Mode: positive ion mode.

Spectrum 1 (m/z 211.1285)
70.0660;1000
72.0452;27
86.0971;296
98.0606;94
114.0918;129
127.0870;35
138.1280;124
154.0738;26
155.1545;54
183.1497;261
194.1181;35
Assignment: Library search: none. Formula: undetermined. Low-mass fragments fit 138.1280 C9H16N+, 86.0971 C5H12N+. Often a marker: 86.0971 (leucine or isoleucine immonium); isomers are possible. Eluted at 430 s.

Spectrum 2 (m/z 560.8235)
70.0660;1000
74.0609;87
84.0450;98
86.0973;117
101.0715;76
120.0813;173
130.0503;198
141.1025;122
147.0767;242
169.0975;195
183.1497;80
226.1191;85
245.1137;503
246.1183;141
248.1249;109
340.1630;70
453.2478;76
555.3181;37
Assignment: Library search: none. Formula: undetermined. Low-mass fragments fit 169.0975 C8H13N2O2+, 147.0767 C5H11N2O3+, 141.1025 C7H13N2O+, 130.0503 C5H8NO3+, 120.0813 C8H10N+, 101.0715 C4H9N2O+, 84.0450 C4H6NO+. Often a marker: 120.0813 (phenylalanine immonium); isomers are possible. Eluted at 424 s.

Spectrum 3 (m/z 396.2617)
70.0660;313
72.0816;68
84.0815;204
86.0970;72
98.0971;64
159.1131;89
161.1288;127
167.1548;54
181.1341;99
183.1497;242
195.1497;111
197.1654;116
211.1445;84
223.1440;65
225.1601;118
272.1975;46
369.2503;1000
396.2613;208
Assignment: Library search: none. Formula: undetermined. Losses from the precursor: HCN to 369.2503. Low-mass fragments fit 167.1548 C10H19N2+, 161.1288 C7H17N2O2+, 159.1131 C7H15N2O2+, 98.0971 C6H12N+, 86.0970 C5H12N+, 84.0815 C5H10N+. Often a marker: 84.0815 (lysine or pipecolate immonium); isomers are possible. Eluted at 449 s.

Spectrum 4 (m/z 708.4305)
70.0660;805 = C4H8N+
72.0816;877 = C4H10N+
116.0712;222 = C5H10NO2+
169.1340;375 = C9H17N2O+
171.1135;196 = C8H15N2O2+
197.1291;704 = C10H17N2O2+
199.1084;333 = C9H15N2O3+
199.1449;83 = C10H19N2O2+
213.1240;1000 = C10H17N2O3+
280.1660;204 = C14H22N3O3+
296.1975;343 = C15H26N3O3+
298.1767;886 = C14H24N3O4+
369.2506;179
379.2347;165
397.2460;731 = C19H33N4O5+
468.3195;65
478.3042;162 = C24H40N5O5+
496.3145;530 = C24H42N5O6+
Assignment: Tentatively CC(C)C(NC(=O)C(NC(=O)C1CCCN1C(=O)C(N)C(C)O)C(C)C)C(=O)NC(C(=O)N1CCCC1C(=O)N1CCCC1C(=O)O)C(C)C or a related isomer (C34H57N7O9, [M+H]+). Eluted at 451 s.
Structure candidates for C34H57N7O9 [M+H]+, most likely first: CC(C)C(NC(=O)C(NC(=O)C1CCCN1C(=O)C(N)C(C)O)C(C)C)C(=O)NC(C(=O)N1CCCC1C(=O)N1CCCC1C(=O)O)C(C)C, p=0.53; something else, p=0.47

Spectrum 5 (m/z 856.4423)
70.0659;365 = C4H8N+
72.0813;44 = C4H10N+
86.0970;105 = C5H12N+
102.0555;32
127.0869;48 = C6H11N2O+
155.0817;426 = C7H11N2O2+
186.1235;107 = C8H16N3O2+
197.1291;47 = C10H17N2O2+
247.1297;30
256.1298;57 = C11H18N3O4+
284.1247;1000 = C12H18N3O5+
300.1562;32
369.2137;199
397.2087;372
496.2763;118 = C22H42NO11+
572.9929;30
610.3206;104
643.3317;640 = C28H47N6O11+
Assignment: Likely formula C37H61N9O14 ([M+H]+, ion C37H62N9O14+). Eluted at 441 s.

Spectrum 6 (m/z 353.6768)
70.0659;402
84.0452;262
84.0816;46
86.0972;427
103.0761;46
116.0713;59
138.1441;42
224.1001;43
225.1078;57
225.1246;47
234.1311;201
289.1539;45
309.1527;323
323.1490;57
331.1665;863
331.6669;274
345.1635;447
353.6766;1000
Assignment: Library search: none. Formula: undetermined. Low-mass fragments fit 116.0713 C5H10NO2+, 103.0761 C5H11O2+, 84.0452 C4H6NO+. Often a marker: 84.0452 (glutamate or glutamine fragment); isomers are possible. Eluted at 451 s.

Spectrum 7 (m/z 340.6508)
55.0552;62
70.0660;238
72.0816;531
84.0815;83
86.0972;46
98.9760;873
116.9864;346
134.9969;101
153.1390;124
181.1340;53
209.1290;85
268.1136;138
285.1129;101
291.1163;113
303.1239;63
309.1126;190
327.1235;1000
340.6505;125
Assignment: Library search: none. Formula: undetermined. Low-mass fragments fit 84.0815 C5H10N+. Eluted at 424 s.

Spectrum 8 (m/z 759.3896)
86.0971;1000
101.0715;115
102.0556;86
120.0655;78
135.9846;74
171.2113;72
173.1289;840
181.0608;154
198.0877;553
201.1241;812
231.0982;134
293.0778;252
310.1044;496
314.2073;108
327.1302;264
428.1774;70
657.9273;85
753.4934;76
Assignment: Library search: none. Formula: undetermined. Low-mass fragments fit 173.1289 C8H17N2O2+, 171.2113 C12H27+, 120.0655 C4H10NO3+, 102.0556 C4H8NO2+, 101.0715 C4H9N2O+, 86.0971 C5H12N+. Often a marker: 86.0971 (leucine or isoleucine immonium); isomers are possible. Eluted at 422 s.

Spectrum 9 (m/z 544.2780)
70.0659;1000 = C4H8N+
84.0815;710 = C5H10N+
98.0970;203 = C6H12N+
120.0812;132 = C8H10N+
128.0709;117 = C6H10NO2+
132.0810;284 = C9H10N+
159.1133;99 = C7H15N2O2+
201.1388;368 = C13H17N2+
217.1339;319 = C13H17N2O+
229.1339;350 = C14H17N2O+
238.1556;98 = C12H20N3O2+
244.1656;107 = C11H22N3O3+
245.1287;167 = C14H17N2O2+
256.1662;892 = C12H22N3O3+
257.1292;159 = C15H17N2O2+
403.2351;101 = C21H31N4O4+
500.2875;195 = C26H38N5O5+ loss of CO2
544.2778;147 = precursor
Assignment: Tentative composition C27H38N5O7+. Eluted at 437 s.

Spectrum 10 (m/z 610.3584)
70.0660;1000 = C4H8N+
84.0814;44 = C5H10N+
86.0971;284 = C5H12N+
87.0560;145 = C3H7N2O+
167.0820;56 = C8H11N2O2+
183.1496;550 = C10H19N2O+
184.1084;42 = C8H14N3O2+
195.0768;119 = C9H11N2O3+
211.1447;383 = C11H19N2O2+
212.1035;508 = C9H14N3O3+
272.7565;34
286.1766;456 = C13H24N3O4+
308.1610;97 = C15H22N3O4+
309.1566;41 = C14H21N4O4+
325.1879;233 = C15H25N4O4+
422.2404;45 = C20H32N5O5+
497.2728;118 = C22H37N6O7+
610.3574;425 = precursor
Assignment: Tentatively CCC(C)C(N)C(=O)N1CCCC1C(=O)NC(CC(N)=O)C(=O)N1CCCC1C(=O)NC(C(=O)NCC(=O)O)C(C)CC or a related isomer (C28H47N7O8, [M+H]+). Eluted at 444 s.

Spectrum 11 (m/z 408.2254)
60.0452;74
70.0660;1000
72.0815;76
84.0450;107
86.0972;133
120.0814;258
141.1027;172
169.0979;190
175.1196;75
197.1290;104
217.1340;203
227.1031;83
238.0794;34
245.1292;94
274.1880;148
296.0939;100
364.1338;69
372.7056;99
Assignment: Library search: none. Formula: undetermined. Low-mass fragments fit 169.0979 C8H13N2O2+, 141.1027 C7H13N2O+, 120.0814 C8H10N+, 86.0972 C5H12N+, 84.0450 C4H6NO+, 72.0815 C4H10N+. Often a marker: 120.0814 (phenylalanine immonium); isomers are possible. Eluted at 430 s.

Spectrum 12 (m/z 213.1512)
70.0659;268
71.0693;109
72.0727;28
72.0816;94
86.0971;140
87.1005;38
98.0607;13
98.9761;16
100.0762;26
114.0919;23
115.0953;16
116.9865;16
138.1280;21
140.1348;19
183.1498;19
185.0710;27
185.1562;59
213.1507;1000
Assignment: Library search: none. Formula: undetermined. Losses from the precursor: CO to 185.1562. Eluted at 438 s.

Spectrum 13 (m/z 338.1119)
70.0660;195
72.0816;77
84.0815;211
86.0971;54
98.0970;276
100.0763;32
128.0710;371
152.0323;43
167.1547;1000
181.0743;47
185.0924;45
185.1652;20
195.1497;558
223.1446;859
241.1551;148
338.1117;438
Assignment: Ion formula C16H17N3NaO4+; adduct and structure open. This ion alone may not settle the call. Some main peaks are unassigned, so the spectrum may be mixed. Eluted at 445 s.

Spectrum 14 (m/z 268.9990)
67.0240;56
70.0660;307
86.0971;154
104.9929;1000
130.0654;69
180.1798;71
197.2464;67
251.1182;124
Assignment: Reads as salt cluster ion (C6H9O6Na4+). Eluted at 418 s.

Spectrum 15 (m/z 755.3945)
70.0659;713 = C4H8N+
86.0972;330 = C5H12N+
167.0820;45 = C8H11N2O2+
184.1086;43 = C8H14N3O2+
195.0770;54 = C9H11N2O3+
212.1036;710 = C9H14N3O3+
223.1540;43 = C10H23O5+
226.1190;38
229.1552;1000 = C11H21N2O3+
309.1453;62 = C15H21N2O5+
343.1985;40
438.0359;45
440.2522;629 = C20H34N5O6+
461.1593;41 = C11H25N8O12+
463.4402;41
544.3155;38
546.9244;39
587.5289;43
Assignment: Likely formula C33H54N8O12 ([M+H]+, ion C33H55N8O12+). Eluted at 436 s.

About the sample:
Source: Pseudomonas baetica
Acquired on: Q Exactive
Preparation in this study: Strains cultured, extracted and analyzed by LC-MS/MS on a Q Exactive.
Run details: strain: 04-6(1)
Dataset: Tiny Earth JGI strains Batch 1
